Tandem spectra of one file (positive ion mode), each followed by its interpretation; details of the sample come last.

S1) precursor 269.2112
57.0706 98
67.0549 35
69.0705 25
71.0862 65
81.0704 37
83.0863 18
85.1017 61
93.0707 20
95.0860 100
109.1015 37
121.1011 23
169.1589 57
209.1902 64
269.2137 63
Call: Mass differences fit C2H4O2 to 209.1902. Low-mass fragments fit 169.1589 C11H21O+, 121.1011 C9H13+, 109.1015 C8H13+, 95.0860 C7H11+, 93.0707 C7H9+, 85.1017 C6H13+, 83.0863 C6H11+, 81.0704 C6H9+, 71.0862 C5H11+, 69.0705 C5H9+, 67.0549 C5H7+. RT 9.7 min.

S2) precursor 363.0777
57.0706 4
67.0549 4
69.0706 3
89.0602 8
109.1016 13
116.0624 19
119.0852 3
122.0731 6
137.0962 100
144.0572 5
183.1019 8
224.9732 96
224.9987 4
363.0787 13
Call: Low-mass fragments fit 137.0962 C9H13O+, 109.1016 C8H13+, 89.0602 C4H9O2+. RT 9.7 min.

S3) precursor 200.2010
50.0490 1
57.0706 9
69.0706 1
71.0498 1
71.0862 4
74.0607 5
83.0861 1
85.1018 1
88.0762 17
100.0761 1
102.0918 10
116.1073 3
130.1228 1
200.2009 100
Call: Likely Dodecanamide, CCCCCCCCCCCC(N)=O or a close isomer (C12H25NO, [M+H]+). Likely class: Fatty Acyls. Confidence 0.76. RT 9.7 min.
Annotated peaks: m/z 200.2009 C12H26NO+ (precursor) | m/z 130.1228 C7H16NO+ loss of C5H10 | m/z 116.1073 C6H14NO+ loss of C6H12 | m/z 102.0918 C5H12NO+ loss of C7H14 | m/z 100.0761 C5H10NO+ loss of C7H16 | m/z 88.0762 C4H10NO+ loss of C8H16 | m/z 85.1018 C6H13+ loss of C6H13NO | m/z 83.0861 C6H11+ loss of C6H15NO | m/z 74.0607 C3H8NO+ loss of C9H18 | m/z 71.0862 C5H11+ loss of C7H15NO | m/z 71.0498 C4H7O+ loss of C8H19N | m/z 69.0706 C5H9+ loss of C7H17NO | m/z 57.0706 C4H9+ loss of C8H17NO
Possible structures for C12H25NO [M+H]+ (probability): Dodecanamide, CCCCCCCCCCCC(N)=O 0.76 | not listed 0.24

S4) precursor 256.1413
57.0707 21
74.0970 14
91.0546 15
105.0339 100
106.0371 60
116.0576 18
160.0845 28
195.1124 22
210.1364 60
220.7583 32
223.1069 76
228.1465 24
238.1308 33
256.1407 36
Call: Ion formula C17H19O2+; adduct and structure open. What was isolated is the M+1 isotope of that ion. RT 9.5 min.

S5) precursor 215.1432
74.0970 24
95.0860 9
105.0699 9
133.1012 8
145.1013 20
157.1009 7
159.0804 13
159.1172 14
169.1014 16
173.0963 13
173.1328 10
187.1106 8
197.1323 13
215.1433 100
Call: Ion formula C15H19O+; adduct and structure open. Confidence 1.00. RT 9.7 min.
Annotated peaks: m/z 215.1433 C15H19O+ (precursor) | m/z 197.1323 C15H17+ loss of H2O | m/z 173.1328 C13H17+ loss of C2H2O | m/z 173.0963 C12H13O+ loss of C3H6 | m/z 169.1014 C13H13+ loss of C2H6O | m/z 159.1172 C12H15+ loss of C3H4O | m/z 159.0804 C11H11O+ loss of C4H8 | m/z 157.1009 C12H13+ loss of C3H6O | m/z 145.1013 C11H13+ loss of C4H6O | m/z 133.1012 C10H13+ loss of C5H6O | m/z 105.0699 C8H9+ loss of C7H10O | m/z 95.0860 C7H11+ loss of C8H8O

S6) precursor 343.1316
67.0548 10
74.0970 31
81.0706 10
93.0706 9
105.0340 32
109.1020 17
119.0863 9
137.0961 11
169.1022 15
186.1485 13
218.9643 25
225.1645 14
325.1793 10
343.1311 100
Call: Low-mass fragments fit 169.1022 C13H13+, 137.0961 C9H13O+, 119.0863 C9H11+, 109.1020 C8H13+, 93.0706 C7H9+, 81.0706 C6H9+, 74.0970 C4H12N+, 67.0548 C5H7+. RT 9.7 min.

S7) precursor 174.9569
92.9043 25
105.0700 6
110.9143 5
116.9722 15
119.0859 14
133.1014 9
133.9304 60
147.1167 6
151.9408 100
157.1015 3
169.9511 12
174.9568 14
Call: Reads as inorganic or metal-containing ion. Confidence 0.80. RT 9.6 min.

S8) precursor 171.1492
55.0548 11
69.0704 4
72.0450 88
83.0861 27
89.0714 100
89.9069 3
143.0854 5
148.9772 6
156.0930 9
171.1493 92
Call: Likely formula C9H18N2O ([M+H]+, ion C9H19N2O+). Confidence 0.89. RT 9.8 min.
Annotated peaks: m/z 171.1493 C9H19N2O+ (precursor) | m/z 89.0714 C3H9N2O+ loss of C6H10 | m/z 83.0861 C6H11+ loss of C3H8N2O | m/z 72.0450 C3H6NO+ loss of C6H13N | m/z 69.0704 C5H9+ loss of C4H10N2O | m/z 55.0548 C4H7+ loss of C5H12N2O
Possible structures for C9H18N2O [M+H]+ (probability): 3-Cyclohexyl-1,1-dimethylurea, CN(C)C(=O)NC1CCCCC1 0.14 | not listed 0.86

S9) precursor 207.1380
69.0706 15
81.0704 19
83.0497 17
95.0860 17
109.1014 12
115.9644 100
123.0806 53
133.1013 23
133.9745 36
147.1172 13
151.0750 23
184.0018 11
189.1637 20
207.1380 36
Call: Ion formula C13H19O2+; adduct and structure open. Confidence 0.97. RT 9.8 min.
Annotated peaks: m/z 207.1380 C13H19O2+ (precursor) | m/z 151.0750 C9H11O2+ loss of C4H8 | m/z 147.1172 C11H15+ loss of C2H4O2 | m/z 133.1013 C10H13+ loss of C3H6O2 | m/z 123.0806 C8H11O+ loss of C5H8O | m/z 109.1014 C8H13+ loss of C5H6O2 | m/z 95.0860 C7H11+ loss of C6H8O2 | m/z 83.0497 C5H7O+ loss of C8H12O | m/z 81.0704 C6H9+ loss of C7H10O2 | m/z 69.0706 C5H9+ loss of C8H10O2

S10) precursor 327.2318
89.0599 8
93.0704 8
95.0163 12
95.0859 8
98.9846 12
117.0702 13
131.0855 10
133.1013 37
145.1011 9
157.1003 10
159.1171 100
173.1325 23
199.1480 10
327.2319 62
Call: Likely formula C22H30O2 ([M+H]+, ion C22H31O2+). Likely class: Prenol lipids. Confidence 0.72. RT 9.5 min.
Annotated peaks: m/z 327.2319 C22H31O2+ (precursor) | m/z 199.1480 C15H19+ loss of C7H12O2 | m/z 173.1325 C13H17+ loss of C9H14O2 | m/z 159.1171 C12H15+ loss of C10H16O2 | m/z 145.1011 C11H13+ loss of C11H18O2 | m/z 133.1013 C10H13+ loss of C12H18O2 | m/z 131.0855 C10H11+ loss of C12H20O2 | m/z 117.0702 C9H9+ | m/z 95.0859 C7H11+ | m/z 93.0704 C7H9+
Possible structures for C22H30O2 [M+H]+ (probability): CC(C)c1ccc2c(c1)CCC1C(C)(C=CC(=O)O)CCCC21C 0.32 | C=Cc1cc2c(cc1C(C)C)CCC1C(C)(C(=O)O)CCCC21C 0.17 | not listed 0.51

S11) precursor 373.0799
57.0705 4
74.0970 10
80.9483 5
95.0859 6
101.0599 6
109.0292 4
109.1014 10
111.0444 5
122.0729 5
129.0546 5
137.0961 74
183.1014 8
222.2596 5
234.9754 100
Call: Tentative composition C20H22BrO2+. This ion alone may not settle the call. Confidence 0.67. RT 9.8 min.
Annotated peaks: m/z 234.9754 C11H8BrO+ loss of C9H14O | m/z 137.0961 C9H13O+ | m/z 111.0444 C6H7O2+ | m/z 109.1014 C8H13+ | m/z 109.0292 C6H5O2+ | m/z 101.0599 C5H9O2+ | m/z 95.0859 C7H11+ | m/z 57.0705 C4H9+

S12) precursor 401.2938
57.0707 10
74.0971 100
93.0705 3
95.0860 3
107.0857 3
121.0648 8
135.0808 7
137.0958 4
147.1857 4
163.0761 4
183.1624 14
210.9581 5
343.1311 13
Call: Low-mass fragments fit 135.0808 C9H11O+, 121.0648 C8H9O+, 74.0971 C4H12N+. RT 9.7 min.

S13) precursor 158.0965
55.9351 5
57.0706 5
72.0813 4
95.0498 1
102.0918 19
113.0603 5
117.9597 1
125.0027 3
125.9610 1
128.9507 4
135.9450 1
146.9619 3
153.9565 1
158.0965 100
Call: Not annotated. RT 9.7 min.

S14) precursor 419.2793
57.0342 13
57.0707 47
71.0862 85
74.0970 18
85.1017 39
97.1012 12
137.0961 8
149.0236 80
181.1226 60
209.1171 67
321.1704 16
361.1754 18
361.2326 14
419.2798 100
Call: Likely smenopyrone, CCc1oc(C(C)C(O)C(C)C2=C(C)C(=O)C(C)C(C(C)CC)O2)c(C)c(=O)c1C or a close isomer (C25H38O5, [M+H]+). Confidence 0.82. RT 9.7 min.
Annotated peaks: m/z 419.2798 C25H39O5+ (precursor) | m/z 321.1704 C18H25O5+ loss of C7H14 | m/z 209.1171 C12H17O3+ | m/z 181.1226 C11H17O2+ | m/z 149.0236 C8H5O3+ | m/z 137.0961 C9H13O+ | m/z 97.1012 C7H13+ | m/z 85.1017 C6H13+ | m/z 71.0862 C5H11+ | m/z 57.0707 C4H9+ | m/z 57.0342 C3H5O+
Possible structures for C25H38O5 [M+H]+ (probability): smenopyrone, CCc1oc(C(C)C(O)C(C)C2=C(C)C(=O)C(C)C(C(C)CC)O2)c(C)c(=O)c1C 0.46 | not listed 0.54

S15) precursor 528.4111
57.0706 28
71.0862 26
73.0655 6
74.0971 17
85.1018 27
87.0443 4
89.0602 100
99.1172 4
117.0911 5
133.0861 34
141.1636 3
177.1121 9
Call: Likely CCCCCCCCCCOCCOCCOCCOCCOCCOCCOCCOCCO or a close isomer (C26H54O9, [M+NH4]+). Likely class: Organooxygen compounds. Confidence 0.71. RT 9.9 min.
Annotated peaks: m/z 177.1121 C8H17O4+ | m/z 133.0861 C6H13O3+ | m/z 117.0911 C6H13O2+ | m/z 89.0602 C4H9O2+ | m/z 87.0443 C4H7O2+ | m/z 85.1018 C6H13+ | m/z 73.0655 C4H9O+ | m/z 71.0862 C5H11+ | m/z 57.0706 C4H9+
Possible structures for C26H54O9 [M+NH4]+ (probability): CCCCCCCCCCOCCOCCOCCOCCOCCOCCOCCOCCO 0.71 | not listed 0.29

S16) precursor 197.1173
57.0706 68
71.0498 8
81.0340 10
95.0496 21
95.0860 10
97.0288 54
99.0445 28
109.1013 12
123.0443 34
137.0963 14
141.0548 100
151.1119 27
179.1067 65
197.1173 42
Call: Likely formula C11H16O3 ([M+H]+, ion C11H17O3+). Confidence 0.80. RT 9.5 min.
Annotated peaks: m/z 197.1173 C11H17O3+ (precursor) | m/z 179.1067 C11H15O2+ loss of H2O | m/z 151.1119 C10H15O+ loss of CH2O2 | m/z 141.0548 C7H9O3+ loss of C4H8 | m/z 137.0963 C9H13O+ loss of C2H4O2 | m/z 123.0443 C7H7O2+ loss of C4H10O | m/z 109.1013 C8H13+ loss of C3H4O3 | m/z 99.0445 C5H7O2+ loss of C6H10O | m/z 97.0288 C5H5O2+ loss of C6H12O | m/z 95.0860 C7H11+ loss of C4H6O3 | m/z 95.0496 C6H7O+ loss of C5H10O2 | m/z 81.0340 C5H5O+ loss of C6H12O2 | m/z 71.0498 C4H7O+ loss of C7H10O2 | m/z 57.0706 C4H9+ loss of C7H8O3

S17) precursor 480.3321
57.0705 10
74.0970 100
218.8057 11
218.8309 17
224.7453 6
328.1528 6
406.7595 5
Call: Tentative composition C27H46NO6+. Confidence 0.52. RT 9.7 min.
Annotated peaks: m/z 74.0970 C4H12N+ | m/z 57.0705 C4H9+

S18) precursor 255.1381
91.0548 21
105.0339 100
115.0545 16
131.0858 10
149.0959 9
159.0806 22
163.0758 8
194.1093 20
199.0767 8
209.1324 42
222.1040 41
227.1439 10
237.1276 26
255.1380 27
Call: Likely formula C17H18O2 ([M+H]+, ion C17H19O2+). Confidence 0.87. RT 9.5 min.
Annotated peaks: m/z 255.1380 C17H19O2+ (precursor) | m/z 237.1276 C17H17O+ loss of H2O | m/z 227.1439 C16H19O+ loss of CO | m/z 222.1040 C16H14O+• | m/z 209.1324 C16H17+ loss of CH2O2 | m/z 199.0767 C13H11O2+ loss of C4H8 | m/z 194.1093 C15H14+• | m/z 163.0758 C10H11O2+ loss of C7H8 | m/z 159.0806 C11H11O+ loss of C6H8O | m/z 149.0959 C10H13O+ loss of C7H6O | m/z 131.0858 C10H11+ loss of C7H8O2 | m/z 115.0545 C9H7+ loss of C8H12O2 | m/z 105.0339 C7H5O+ loss of C10H14O | m/z 91.0548 C7H7+ loss of C10H12O2

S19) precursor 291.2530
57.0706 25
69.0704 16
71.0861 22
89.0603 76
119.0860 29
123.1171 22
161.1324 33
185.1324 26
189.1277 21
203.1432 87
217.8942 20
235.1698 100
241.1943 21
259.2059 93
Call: Ion formula C16H35O4+; adduct and structure open. Some main peaks are unassigned, so the spectrum may be mixed. RT 9.9 min.

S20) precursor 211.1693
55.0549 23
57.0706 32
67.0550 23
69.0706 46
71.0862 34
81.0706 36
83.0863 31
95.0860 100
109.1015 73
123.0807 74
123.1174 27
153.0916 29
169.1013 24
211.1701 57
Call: Likely formula C13H22O2 ([M+H]+, ion C13H23O2+). Confidence 0.85. RT 9.7 min.
Annotated peaks: m/z 211.1701 C13H23O2+ (precursor) | m/z 153.0916 C9H13O2+ loss of C4H10 | m/z 123.1174 C9H15+ loss of C4H8O2 | m/z 123.0807 C8H11O+ loss of C5H12O | m/z 109.1015 C8H13+ loss of C5H10O2 | m/z 95.0860 C7H11+ loss of C6H12O2 | m/z 83.0863 C6H11+ loss of C7H12O2 | m/z 81.0706 C6H9+ loss of C7H14O2 | m/z 71.0862 C5H11+ loss of C8H12O2 | m/z 69.0706 C5H9+ loss of C8H14O2 | m/z 67.0550 C5H7+ loss of C8H16O2 | m/z 57.0706 C4H9+ loss of C9H14O2 | m/z 55.0549 C4H7+ loss of C9H16O2

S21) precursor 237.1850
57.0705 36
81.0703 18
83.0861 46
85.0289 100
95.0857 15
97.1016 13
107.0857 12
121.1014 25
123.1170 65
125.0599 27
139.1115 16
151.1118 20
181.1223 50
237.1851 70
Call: Likely formula C15H24O2 ([M+H]+, ion C15H25O2+). Confidence 0.77. RT 9.9 min.
Annotated peaks: m/z 237.1851 C15H25O2+ (precursor) | m/z 181.1223 C11H17O2+ loss of C4H8 | m/z 151.1118 C10H15O+ loss of C5H10O | m/z 139.1115 C9H15O+ loss of C6H10O | m/z 125.0599 C7H9O2+ loss of C8H16 | m/z 123.1170 C9H15+ loss of C6H10O2 | m/z 121.1014 C9H13+ loss of C6H12O2 | m/z 107.0857 C8H11+ loss of C7H14O2 | m/z 97.1016 C7H13+ loss of C8H12O2 | m/z 95.0857 C7H11+ loss of C8H14O2 | m/z 85.0289 C4H5O2+ loss of C11H20 | m/z 83.0861 C6H11+ loss of C9H14O2 | m/z 81.0703 C6H9+ loss of C9H16O2 | m/z 57.0705 C4H9+ loss of C11H16O2

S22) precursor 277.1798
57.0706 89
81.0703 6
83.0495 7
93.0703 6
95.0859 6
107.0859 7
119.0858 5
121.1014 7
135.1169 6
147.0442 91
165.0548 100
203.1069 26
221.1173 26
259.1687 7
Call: Tentatively 3,5-Di-tert-butyl-4-hydroxycinnamic acid, (E)-, CC(C)(C)c1cc(C=CC(=O)O)cc(C(C)(C)C)c1O (C17H24O3, [M+H]+). Likely class: Cinnamic acids and derivatives. Confidence 0.69. RT 9.7 min.
Annotated peaks: m/z 221.1173 C13H17O3+ loss of C4H8 | m/z 203.1069 C13H15O2+ loss of C4H10O | m/z 165.0548 C9H9O3+ loss of C8H16 | m/z 147.0442 C9H7O2+ loss of C8H18O | m/z 135.1169 C10H15+ loss of C7H10O3 | m/z 121.1014 C9H13+ loss of C8H12O3 | m/z 119.0858 C9H11+ loss of C8H14O3 | m/z 107.0859 C8H11+ loss of C9H14O3 | m/z 95.0859 C7H11+ loss of C10H14O3 | m/z 93.0703 C7H9+ loss of C10H16O3 | m/z 83.0495 C5H7O+ loss of C12H18O2 | m/z 81.0703 C6H9+ loss of C11H16O3 | m/z 57.0706 C4H9+
Possible structures for C17H24O3 [M+H]+ (probability): 3,5-Di-tert-butyl-4-hydroxycinnamic acid, (E)-, CC(C)(C)c1cc(C=CC(=O)O)cc(C(C)(C)C)c1O 0.69 | 6,8-ditert-butyl-2-hydroxy-2,3-dihydrochromen-4-one, CC(C)(C)c1cc2c(c(C(C)(C)C)c1)OC(O)CC2=O 0.04 | not listed 0.27

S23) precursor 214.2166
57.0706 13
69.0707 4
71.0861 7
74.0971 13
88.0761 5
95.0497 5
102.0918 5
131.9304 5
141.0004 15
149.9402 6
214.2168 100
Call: Likely formula C13H27NO ([M+H]+, ion C13H28NO+). Likely class: Fatty Acyls. Confidence 0.96. RT 9.9 min.
Annotated peaks: m/z 214.2168 C13H28NO+ (precursor) | m/z 102.0918 C5H12NO+ loss of C8H16 | m/z 88.0761 C4H10NO+ loss of C9H18 | m/z 74.0971 C4H12N+ loss of C9H16O | m/z 71.0861 C5H11+ loss of C8H17NO | m/z 69.0707 C5H9+ loss of C8H19NO | m/z 57.0706 C4H9+ loss of C9H19NO

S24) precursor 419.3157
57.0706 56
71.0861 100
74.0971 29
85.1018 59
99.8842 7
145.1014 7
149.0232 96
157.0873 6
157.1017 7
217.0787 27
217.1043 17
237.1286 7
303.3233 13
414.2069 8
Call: Likely formula C26H42O4 ([M+H]+, ion C26H43O4+). Likely class: Benzene and substituted derivatives. Confidence 0.93. RT 9.8 min.
Annotated peaks: m/z 157.1017 C12H13+ | m/z 157.0873 C8H13O3+ | m/z 149.0232 C8H5O3+ | m/z 145.1014 C11H13+ | m/z 85.1018 C6H13+ | m/z 71.0861 C5H11+ | m/z 57.0706 C4H9+
Possible structures for C26H42O4 [M+H]+ (probability): Diisononyl phthalate, CC(C)CCCCCCOC(=O)c1ccccc1C(=O)OCCCCCCC(C)C 0.30 | Bis(3,5,5-trimethylhexyl) phthalate, CC(CCOC(=O)c1ccccc1C(=O)OCCC(C)CC(C)(C)C)CC(C)(C)C 0.05 | bis(2,4-dimethylheptyl) benzene-1,2-dicarboxylate, CCCC(C)CC(C)COC(=O)c1ccccc1C(=O)OCC(C)CC(C)CCC 0.03 | not listed 0.62

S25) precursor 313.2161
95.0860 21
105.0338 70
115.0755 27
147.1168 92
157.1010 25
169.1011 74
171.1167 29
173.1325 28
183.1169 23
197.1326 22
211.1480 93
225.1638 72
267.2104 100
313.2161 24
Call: Ion formula C21H29O2+; adduct and structure open. Likely class: Prenol lipids. Confidence 1.00. RT 9.5 min.
Annotated peaks: m/z 313.2161 C21H29O2+ (precursor) | m/z 225.1638 C17H21+ loss of C4H8O2 | m/z 211.1480 C16H19+ loss of C5H10O2 | m/z 197.1326 C15H17+ loss of C6H12O2 | m/z 183.1169 C14H15+ loss of C7H14O2 | m/z 173.1325 C13H17+ loss of C8H12O2 | m/z 171.1167 C13H15+ loss of C8H14O2 | m/z 169.1011 C13H13+ loss of C8H16O2 | m/z 157.1010 C12H13+ loss of C9H16O2 | m/z 147.1168 C11H15+ loss of C10H14O2 | m/z 115.0755 C6H11O2+ loss of C15H18 | m/z 105.0338 C7H5O+ | m/z 95.0860 C7H11+

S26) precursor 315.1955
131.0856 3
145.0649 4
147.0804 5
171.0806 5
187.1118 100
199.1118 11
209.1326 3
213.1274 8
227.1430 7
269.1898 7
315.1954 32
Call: Tentatively CC(C)c1ccc2c(c1)C(=O)CC1C(C)(C(=O)O)CCCC21C (C20H26O3, [M+H]+). Likely class: Prenol lipids. Confidence 0.68. RT 9.8 min.
Annotated peaks: m/z 315.1954 C20H27O3+ (precursor) | m/z 227.1430 C16H19O+ loss of C4H8O2 | m/z 213.1274 C15H17O+ loss of C5H10O2 | m/z 199.1118 C14H15O+ loss of C6H12O2 | m/z 187.1118 C13H15O+ loss of C7H12O2 | m/z 171.0806 C12H11O+ loss of C8H16O2 | m/z 147.0804 C10H11O+ loss of C10H16O2 | m/z 145.0649 C10H9O+ loss of C10H18O2
Possible structures for C20H26O3 [M+H]+ (probability): CC(C)c1ccc2c(c1)C(=O)CC1C(C)(C(=O)O)CCCC21C 0.68 | CC(C)c1ccc2c(c1)C(=O)CC1C(C)(C)CCCC21C(=O)O 0.06 | CC(C)c1ccc2c(c1)C(=O)CC1C(C)(OC=O)CCCC21C 0.05 | CC(C)c1ccc2c(c1)CC(=O)C1C(C)(C(=O)O)CCCC21C 0.04 | CC(C)c1ccc2c(c1)C(=O)CC1(C)C(C(=O)O)CCCC21C 0.04 | not listed 0.13

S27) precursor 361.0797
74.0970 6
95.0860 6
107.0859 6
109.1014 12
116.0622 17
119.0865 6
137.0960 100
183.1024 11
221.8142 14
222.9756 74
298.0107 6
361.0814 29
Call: Low-mass fragments fit 109.1014 C8H13+, 107.0859 C8H11+, 95.0860 C7H11+, 74.0970 C4H12N+. RT 9.7 min.

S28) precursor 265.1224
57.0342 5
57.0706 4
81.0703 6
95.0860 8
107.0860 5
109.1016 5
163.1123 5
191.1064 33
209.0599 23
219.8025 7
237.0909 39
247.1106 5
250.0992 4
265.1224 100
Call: Likely formula C18H16O2 ([M+H]+, ion C18H17O2+). Confidence 0.84. RT 9.6 min.
Annotated peaks: m/z 265.1224 C18H17O2+ (precursor) | m/z 237.0909 C16H13O2+ loss of C2H4 | m/z 209.0599 C14H9O2+ loss of C4H8 | m/z 107.0860 C8H11+ loss of C10H6O2 | m/z 95.0860 C7H11+ loss of C11H6O2 | m/z 81.0703 C6H9+ loss of C12H8O2 | m/z 57.0706 C4H9+ | m/z 57.0342 C3H5O+

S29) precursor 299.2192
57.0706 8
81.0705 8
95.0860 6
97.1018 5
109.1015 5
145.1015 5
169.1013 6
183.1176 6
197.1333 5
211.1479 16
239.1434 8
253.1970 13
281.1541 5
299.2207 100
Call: Ion formula C15H32NaO4+; adduct and structure open. This ion alone may not settle the call. RT 9.6 min.

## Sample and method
Source given for the study: environmental samples
Acquired on: Q Exactive HF
Preparation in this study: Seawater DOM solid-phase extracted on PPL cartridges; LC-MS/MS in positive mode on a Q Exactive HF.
Extract: PPL solid-phase extraction
Setting: ocean cast 67
Material: seawater dissolved organic matter
Method: LC-MS/MS positive mode, Q Exactive HF
Title: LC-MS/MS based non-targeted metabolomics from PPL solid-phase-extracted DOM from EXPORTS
